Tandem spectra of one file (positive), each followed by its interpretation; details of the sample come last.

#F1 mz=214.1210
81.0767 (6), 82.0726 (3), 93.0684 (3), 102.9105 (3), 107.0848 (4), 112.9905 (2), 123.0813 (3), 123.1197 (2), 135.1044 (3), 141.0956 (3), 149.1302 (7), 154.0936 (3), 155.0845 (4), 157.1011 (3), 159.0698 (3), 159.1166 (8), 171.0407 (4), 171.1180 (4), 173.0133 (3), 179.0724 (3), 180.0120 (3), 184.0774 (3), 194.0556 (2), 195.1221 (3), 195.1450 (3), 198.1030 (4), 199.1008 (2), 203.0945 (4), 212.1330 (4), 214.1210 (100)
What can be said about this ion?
Tentative composition C12H17NNaO+. This ion alone may not settle the call. Observed at 242 s.

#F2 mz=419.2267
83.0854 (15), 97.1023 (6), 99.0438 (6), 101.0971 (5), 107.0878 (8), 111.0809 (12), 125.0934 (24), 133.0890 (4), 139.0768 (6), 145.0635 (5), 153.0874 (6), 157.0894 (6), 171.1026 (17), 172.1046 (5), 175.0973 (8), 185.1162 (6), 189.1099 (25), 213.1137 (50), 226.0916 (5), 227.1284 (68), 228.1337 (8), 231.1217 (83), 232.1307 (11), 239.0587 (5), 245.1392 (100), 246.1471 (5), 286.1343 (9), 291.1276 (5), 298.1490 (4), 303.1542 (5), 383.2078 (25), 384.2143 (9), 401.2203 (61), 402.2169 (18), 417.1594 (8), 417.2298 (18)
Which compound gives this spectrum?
Tentative composition C20H35O9+. This ion alone may not settle the call. Observed at 235 s.

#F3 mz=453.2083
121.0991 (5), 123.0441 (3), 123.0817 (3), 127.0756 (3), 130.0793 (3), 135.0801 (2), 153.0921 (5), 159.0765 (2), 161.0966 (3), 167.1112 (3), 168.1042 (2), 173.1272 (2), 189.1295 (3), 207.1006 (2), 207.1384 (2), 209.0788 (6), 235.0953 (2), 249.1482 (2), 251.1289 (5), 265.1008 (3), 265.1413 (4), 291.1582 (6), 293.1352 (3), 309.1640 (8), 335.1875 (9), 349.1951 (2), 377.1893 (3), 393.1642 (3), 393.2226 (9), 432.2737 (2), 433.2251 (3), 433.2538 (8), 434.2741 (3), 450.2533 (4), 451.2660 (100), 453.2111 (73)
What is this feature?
Tentative composition C21H34NaO9+. This ion alone may not settle the call. Observed at 236 s.

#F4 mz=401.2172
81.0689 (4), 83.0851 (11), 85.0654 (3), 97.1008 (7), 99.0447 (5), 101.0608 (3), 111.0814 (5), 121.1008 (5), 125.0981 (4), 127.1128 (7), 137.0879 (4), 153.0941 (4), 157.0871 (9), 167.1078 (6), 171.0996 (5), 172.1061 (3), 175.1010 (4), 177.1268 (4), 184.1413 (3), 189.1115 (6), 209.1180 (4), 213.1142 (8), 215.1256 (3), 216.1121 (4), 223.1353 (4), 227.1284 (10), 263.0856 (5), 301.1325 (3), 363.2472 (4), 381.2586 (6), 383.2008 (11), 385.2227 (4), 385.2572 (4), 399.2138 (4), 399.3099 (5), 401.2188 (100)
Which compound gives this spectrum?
Tentative composition C20H33O8+. Observed at 235 s.

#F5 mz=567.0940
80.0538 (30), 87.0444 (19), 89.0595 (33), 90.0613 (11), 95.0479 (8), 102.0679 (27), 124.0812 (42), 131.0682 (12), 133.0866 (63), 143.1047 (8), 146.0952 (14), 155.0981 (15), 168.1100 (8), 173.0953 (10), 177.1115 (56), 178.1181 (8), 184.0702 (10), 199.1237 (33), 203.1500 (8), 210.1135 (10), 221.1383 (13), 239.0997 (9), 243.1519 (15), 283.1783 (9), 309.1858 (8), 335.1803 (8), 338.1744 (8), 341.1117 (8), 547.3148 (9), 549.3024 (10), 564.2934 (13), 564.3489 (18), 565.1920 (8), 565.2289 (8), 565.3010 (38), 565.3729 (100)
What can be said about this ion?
Low-mass fragments fit 133.0866 C6H13O3+, 89.0595 C4H9O2+, 87.0444 C4H7O2+. Formula: undetermined. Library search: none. Observed at 239 s.

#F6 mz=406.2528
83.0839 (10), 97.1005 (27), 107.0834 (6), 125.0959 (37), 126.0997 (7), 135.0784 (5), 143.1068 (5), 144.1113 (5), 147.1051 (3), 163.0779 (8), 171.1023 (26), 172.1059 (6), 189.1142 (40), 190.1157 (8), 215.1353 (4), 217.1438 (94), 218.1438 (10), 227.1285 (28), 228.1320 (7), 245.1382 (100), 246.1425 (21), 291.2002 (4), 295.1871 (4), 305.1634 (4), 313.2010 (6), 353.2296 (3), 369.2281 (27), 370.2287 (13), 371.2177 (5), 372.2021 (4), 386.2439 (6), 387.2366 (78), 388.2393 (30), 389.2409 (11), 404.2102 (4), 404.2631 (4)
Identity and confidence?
Tentative composition C20H37O8+. What was isolated is the M+1 isotope of that ion. Observed at 238 s.

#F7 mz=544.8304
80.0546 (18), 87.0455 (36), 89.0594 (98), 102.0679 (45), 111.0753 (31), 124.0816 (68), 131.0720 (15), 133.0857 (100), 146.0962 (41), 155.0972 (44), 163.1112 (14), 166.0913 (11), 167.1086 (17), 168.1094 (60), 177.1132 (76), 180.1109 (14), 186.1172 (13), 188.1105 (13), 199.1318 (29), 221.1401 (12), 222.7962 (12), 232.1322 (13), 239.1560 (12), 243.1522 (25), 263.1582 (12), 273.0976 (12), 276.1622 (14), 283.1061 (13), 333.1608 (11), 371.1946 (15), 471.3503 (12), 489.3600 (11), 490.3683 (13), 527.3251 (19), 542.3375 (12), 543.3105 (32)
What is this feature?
Low-mass fragments fit 146.0962 C10H12N+, 133.0857 C6H13O3+, 89.0594 C4H9O2+. Formula: undetermined. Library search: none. Observed at 237 s.

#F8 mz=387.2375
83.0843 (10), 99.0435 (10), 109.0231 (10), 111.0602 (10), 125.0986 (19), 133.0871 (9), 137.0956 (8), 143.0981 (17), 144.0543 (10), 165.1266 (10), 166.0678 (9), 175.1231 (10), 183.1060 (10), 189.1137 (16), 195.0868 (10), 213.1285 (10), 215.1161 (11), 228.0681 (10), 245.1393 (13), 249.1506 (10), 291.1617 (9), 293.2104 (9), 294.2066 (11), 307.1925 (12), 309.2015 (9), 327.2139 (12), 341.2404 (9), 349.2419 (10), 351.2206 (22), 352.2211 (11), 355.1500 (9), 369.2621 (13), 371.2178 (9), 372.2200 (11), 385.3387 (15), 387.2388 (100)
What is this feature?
Tentative composition C20H35O7+. This scan alone may not settle the call. Observed at 237 s.

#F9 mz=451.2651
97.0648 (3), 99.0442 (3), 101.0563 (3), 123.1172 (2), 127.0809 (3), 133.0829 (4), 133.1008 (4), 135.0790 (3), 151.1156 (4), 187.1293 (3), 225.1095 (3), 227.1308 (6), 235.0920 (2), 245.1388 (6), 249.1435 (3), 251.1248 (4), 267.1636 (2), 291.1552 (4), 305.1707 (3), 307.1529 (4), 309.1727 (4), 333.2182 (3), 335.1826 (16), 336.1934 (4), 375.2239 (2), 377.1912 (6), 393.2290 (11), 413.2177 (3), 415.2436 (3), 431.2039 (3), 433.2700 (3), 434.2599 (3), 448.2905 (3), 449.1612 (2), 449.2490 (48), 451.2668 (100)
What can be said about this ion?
Tentative composition C23H40NaO7+. This scan alone may not settle the call. Observed at 234 s.

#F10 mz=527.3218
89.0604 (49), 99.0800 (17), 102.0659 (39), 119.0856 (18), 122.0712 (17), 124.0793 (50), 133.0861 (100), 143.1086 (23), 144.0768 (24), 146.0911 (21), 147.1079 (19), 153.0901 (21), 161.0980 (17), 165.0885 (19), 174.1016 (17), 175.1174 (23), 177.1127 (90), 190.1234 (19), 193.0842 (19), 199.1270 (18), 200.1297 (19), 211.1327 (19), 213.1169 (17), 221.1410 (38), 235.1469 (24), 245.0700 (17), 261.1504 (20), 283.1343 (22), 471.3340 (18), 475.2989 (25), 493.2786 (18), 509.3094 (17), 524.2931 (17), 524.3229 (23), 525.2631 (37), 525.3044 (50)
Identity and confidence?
Composition C28H47O9+; not identified further. Observed at 236 s.

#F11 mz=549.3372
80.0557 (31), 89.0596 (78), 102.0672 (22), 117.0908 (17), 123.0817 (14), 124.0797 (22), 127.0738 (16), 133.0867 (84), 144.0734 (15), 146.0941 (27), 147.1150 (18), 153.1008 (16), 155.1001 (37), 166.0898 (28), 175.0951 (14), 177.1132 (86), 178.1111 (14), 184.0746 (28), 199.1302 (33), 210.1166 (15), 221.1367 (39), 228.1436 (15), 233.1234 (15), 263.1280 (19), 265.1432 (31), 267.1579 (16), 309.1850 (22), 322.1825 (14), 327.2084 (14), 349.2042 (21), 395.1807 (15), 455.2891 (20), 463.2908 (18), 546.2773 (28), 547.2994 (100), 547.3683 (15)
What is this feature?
Low-mass fragments fit 117.0908 C6H13O2+, 89.0596 C4H9O2+. Formula: undetermined. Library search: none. Observed at 237 s.

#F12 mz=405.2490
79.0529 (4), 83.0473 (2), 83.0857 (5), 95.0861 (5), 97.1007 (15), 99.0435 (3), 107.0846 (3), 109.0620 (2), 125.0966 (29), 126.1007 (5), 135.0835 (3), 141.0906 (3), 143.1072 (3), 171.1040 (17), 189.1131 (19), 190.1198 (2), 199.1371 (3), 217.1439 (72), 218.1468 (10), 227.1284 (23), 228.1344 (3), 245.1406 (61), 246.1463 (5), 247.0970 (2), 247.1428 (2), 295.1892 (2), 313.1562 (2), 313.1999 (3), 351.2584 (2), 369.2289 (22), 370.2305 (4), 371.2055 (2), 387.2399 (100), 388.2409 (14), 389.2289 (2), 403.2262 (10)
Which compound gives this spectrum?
Composition C20H37O8+; not identified further. Observed at 239 s.

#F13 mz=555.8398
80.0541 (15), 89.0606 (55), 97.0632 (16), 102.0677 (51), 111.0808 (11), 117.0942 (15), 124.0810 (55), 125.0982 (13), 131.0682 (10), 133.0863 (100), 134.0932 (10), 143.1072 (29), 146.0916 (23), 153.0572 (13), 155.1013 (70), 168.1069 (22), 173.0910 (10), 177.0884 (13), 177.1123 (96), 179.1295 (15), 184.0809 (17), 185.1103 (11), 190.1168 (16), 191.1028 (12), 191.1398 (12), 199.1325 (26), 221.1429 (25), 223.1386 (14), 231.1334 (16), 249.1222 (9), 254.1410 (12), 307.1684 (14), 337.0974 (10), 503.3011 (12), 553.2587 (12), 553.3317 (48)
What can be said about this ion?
Low-mass fragments fit 143.1072 C8H15O2+, 133.0863 C6H13O3+, 111.0808 C7H11O+. Formula: undetermined. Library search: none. Observed at 238 s.

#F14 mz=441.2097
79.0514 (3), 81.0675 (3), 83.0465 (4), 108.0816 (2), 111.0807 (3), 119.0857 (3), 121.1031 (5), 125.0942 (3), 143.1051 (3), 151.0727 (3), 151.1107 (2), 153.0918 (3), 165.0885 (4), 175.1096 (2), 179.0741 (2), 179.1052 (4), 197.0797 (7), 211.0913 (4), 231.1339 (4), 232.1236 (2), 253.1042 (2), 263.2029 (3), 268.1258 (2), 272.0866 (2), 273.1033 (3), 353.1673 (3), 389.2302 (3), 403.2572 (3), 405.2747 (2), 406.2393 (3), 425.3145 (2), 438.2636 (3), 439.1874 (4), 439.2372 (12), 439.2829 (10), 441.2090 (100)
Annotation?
Tentative composition C20H34NaO9+. This ion alone may not settle the call. Observed at 234 s.

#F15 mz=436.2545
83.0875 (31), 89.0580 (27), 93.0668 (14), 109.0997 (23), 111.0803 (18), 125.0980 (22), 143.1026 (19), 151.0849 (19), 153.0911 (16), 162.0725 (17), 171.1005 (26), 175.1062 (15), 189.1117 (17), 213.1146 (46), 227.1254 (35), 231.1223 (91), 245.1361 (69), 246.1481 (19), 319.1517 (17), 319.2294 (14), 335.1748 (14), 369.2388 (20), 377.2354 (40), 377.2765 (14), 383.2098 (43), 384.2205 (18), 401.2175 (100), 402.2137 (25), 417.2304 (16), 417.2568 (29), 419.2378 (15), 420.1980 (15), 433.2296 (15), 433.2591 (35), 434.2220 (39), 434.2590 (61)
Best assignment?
Mass differences fit H2O + NH3 to 401.2175. Low-mass fragments fit 111.0803 C7H11O+. Formula: undetermined. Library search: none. Observed at 235 s.

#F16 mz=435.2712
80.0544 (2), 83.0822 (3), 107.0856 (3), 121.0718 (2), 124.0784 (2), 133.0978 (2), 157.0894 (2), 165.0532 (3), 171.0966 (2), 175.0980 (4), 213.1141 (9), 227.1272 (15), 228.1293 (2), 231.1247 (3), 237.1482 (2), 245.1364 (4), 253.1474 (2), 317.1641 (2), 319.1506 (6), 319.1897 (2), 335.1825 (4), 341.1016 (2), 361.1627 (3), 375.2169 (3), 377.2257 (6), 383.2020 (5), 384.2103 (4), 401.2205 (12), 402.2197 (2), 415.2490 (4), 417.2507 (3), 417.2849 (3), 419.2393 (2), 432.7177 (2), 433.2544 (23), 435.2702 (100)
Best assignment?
Tentative composition C23H40NaO6+. This scan alone may not settle the call. Observed at 237 s.
